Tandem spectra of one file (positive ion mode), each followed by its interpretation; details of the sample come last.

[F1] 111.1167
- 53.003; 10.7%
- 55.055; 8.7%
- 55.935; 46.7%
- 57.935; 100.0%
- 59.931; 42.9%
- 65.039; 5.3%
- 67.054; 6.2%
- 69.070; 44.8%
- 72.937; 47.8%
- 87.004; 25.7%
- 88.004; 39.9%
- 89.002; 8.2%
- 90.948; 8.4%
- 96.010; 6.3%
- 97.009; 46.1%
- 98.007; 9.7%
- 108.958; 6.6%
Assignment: Ion formula probably C8H15+. Possibly formed in the source. Much of the strong signal is not assigned to this ion. It comes off at 837 s.

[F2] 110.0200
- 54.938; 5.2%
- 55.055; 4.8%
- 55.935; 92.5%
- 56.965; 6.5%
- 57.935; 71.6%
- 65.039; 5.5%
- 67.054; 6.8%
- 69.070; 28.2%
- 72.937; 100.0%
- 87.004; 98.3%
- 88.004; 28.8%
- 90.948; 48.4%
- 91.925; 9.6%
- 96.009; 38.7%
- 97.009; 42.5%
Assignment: Likely inorganic or metal-containing ion. It comes off at 837 s.

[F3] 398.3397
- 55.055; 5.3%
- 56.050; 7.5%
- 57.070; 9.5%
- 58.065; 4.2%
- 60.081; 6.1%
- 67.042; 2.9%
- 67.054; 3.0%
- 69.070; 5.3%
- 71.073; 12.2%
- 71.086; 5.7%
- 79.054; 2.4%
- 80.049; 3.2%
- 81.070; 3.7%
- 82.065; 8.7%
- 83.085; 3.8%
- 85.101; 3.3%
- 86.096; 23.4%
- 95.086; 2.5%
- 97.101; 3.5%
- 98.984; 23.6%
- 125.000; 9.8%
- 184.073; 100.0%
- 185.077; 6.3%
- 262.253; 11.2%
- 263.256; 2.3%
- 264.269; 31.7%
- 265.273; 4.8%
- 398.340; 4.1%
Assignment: Small ions: 86.096 C5H12N+, 82.065 C5H8N+, 71.086 C5H11+, 69.070 C5H9+, 60.081 C3H10N+, 57.070 C4H9+, 56.050 C3H6N+, 55.055 C4H7+. It comes off at 837 s.

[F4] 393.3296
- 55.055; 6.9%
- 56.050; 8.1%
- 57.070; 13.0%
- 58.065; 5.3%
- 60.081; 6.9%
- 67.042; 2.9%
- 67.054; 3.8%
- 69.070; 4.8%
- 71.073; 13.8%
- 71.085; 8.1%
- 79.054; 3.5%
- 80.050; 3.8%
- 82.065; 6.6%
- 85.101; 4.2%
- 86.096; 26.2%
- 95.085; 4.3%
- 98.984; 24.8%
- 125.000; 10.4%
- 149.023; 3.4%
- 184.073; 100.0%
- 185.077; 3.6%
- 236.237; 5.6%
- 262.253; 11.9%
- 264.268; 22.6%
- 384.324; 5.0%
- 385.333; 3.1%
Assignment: Small ions: 86.096 C5H12N+, 82.065 C5H8N+, 71.085 C5H11+, 60.081 C3H10N+, 58.065 C3H8N+, 57.070 C4H9+, 56.050 C3H6N+, 55.055 C4H7+. It comes off at 839 s.

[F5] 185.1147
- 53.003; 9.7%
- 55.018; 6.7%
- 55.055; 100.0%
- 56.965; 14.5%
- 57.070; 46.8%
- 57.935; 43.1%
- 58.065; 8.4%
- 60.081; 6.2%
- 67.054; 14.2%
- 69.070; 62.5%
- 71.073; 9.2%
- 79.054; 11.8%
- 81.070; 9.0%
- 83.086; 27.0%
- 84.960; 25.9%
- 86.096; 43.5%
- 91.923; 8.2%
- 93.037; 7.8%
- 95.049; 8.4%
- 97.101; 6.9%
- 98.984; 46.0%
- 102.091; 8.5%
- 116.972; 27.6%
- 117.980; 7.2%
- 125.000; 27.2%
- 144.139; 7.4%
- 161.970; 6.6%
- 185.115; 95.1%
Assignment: Small ions: 60.081 C3H10N+, 57.070 C4H9+. It comes off at 839 s.

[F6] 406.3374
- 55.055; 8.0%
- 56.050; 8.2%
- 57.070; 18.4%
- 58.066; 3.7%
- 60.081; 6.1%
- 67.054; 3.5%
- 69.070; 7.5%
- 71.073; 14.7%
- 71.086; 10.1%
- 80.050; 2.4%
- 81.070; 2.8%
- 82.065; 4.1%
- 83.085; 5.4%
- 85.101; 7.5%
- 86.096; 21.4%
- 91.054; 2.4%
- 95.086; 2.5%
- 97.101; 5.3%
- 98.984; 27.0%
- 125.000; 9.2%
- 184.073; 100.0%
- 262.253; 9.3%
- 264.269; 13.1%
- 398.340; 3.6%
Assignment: Small ions: 97.101 C7H13+, 86.096 C5H12N+, 85.101 C6H13+, 83.085 C6H11+, 71.086 C5H11+, 69.070 C5H9+, 60.081 C3H10N+, 57.070 C4H9+, 56.050 C3H6N+, 55.055 C4H7+. It comes off at 840 s.

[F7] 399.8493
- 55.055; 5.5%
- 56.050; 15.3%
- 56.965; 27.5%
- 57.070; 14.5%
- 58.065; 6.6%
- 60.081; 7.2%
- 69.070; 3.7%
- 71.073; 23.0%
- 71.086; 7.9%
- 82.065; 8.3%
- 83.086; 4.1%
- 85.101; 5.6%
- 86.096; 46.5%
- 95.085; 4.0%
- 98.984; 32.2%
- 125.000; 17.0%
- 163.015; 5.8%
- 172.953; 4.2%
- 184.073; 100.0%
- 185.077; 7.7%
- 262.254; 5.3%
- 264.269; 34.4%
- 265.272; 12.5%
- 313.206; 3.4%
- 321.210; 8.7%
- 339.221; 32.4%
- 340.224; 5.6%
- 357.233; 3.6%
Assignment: Small ions: 86.096 C5H12N+, 85.101 C6H13+, 82.065 C5H8N+, 71.086 C5H11+, 60.081 C3H10N+, 58.065 C3H8N+, 57.070 C4H9+, 56.050 C3H6N+, 55.055 C4H7+. It comes off at 842 s.

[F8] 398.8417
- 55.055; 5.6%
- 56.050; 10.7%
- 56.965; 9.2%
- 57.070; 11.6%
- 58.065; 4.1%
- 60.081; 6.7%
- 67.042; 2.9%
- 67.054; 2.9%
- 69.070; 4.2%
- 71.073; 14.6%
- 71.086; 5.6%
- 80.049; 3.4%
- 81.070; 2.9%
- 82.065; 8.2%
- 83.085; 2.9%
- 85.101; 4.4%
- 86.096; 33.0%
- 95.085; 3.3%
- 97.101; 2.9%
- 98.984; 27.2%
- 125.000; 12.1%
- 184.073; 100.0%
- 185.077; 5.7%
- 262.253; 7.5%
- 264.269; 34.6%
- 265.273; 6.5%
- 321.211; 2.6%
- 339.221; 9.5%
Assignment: Small ions: 86.096 C5H12N+, 82.065 C5H8N+, 71.086 C5H11+, 60.081 C3H10N+, 57.070 C4H9+, 56.050 C3H6N+, 55.055 C4H7+. It comes off at 842 s.

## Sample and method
Species: Homo sapiens
Acquired on: Q Exactive
Material: plasma
Clinical group: first episode psychosis
Data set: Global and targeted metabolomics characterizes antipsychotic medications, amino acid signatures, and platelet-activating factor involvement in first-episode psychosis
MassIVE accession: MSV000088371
